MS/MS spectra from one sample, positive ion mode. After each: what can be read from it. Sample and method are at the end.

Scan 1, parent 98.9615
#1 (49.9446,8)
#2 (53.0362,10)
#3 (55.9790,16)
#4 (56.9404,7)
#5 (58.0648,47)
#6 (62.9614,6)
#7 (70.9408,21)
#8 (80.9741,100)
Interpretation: Reads as inorganic or metal-containing ion.

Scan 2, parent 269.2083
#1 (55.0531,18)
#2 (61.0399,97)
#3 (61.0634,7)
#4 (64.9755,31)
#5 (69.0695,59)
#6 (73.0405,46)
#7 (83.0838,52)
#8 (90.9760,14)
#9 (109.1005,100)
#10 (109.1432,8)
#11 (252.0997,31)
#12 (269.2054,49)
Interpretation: Best ion formula, uncertain: C14H30NaO3+.

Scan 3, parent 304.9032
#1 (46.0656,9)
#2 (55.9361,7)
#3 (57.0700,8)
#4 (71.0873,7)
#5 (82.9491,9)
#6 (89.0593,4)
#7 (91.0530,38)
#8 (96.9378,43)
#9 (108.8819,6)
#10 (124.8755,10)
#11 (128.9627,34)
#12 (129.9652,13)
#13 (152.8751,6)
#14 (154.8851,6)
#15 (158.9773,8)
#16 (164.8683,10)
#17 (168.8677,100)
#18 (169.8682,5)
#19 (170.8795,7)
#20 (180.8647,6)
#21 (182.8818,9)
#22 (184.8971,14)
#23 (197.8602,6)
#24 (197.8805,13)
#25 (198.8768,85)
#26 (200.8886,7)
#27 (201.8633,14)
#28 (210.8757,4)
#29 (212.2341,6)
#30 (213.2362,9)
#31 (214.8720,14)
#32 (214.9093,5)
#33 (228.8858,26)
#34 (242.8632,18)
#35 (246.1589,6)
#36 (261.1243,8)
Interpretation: Reads as inorganic or metal-containing ion.

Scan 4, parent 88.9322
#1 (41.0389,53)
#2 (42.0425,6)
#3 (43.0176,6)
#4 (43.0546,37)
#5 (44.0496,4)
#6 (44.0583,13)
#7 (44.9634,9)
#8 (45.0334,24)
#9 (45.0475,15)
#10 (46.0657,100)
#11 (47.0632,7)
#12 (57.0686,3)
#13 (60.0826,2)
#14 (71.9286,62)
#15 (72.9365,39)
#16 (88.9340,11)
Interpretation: Reads as iron adduct ion (FeHO2+).

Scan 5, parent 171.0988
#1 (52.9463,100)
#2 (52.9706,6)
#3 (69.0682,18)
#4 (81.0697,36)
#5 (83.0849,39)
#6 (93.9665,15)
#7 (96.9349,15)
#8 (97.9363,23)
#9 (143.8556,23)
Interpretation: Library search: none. No formula scored well.

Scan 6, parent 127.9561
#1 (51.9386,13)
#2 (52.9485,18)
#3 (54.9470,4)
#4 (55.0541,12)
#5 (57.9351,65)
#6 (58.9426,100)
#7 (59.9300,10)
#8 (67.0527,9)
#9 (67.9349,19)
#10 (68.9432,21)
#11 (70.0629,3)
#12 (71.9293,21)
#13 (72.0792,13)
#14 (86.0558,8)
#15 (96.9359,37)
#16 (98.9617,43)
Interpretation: Reads as inorganic or metal-containing ion.

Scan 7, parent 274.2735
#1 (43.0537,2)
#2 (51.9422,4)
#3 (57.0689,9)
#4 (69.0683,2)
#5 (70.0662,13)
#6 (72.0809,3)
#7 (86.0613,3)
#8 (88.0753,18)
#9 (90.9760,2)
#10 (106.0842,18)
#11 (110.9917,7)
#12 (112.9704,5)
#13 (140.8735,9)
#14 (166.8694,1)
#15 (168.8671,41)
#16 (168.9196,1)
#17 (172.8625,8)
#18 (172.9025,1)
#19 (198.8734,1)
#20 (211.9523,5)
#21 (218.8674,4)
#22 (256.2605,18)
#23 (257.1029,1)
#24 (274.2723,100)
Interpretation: Composition C16H36NO2+; not identified further.

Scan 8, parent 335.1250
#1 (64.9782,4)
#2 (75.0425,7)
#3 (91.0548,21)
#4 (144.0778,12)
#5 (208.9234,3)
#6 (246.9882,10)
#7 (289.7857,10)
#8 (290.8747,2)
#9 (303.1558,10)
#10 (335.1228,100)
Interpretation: Ion C19H20NaO4+, likely [M+Na]+ of C19H20O4; structure open.

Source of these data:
Species: Homo sapiens
Acquired on: 6545 Q-TOF LC/MS
Study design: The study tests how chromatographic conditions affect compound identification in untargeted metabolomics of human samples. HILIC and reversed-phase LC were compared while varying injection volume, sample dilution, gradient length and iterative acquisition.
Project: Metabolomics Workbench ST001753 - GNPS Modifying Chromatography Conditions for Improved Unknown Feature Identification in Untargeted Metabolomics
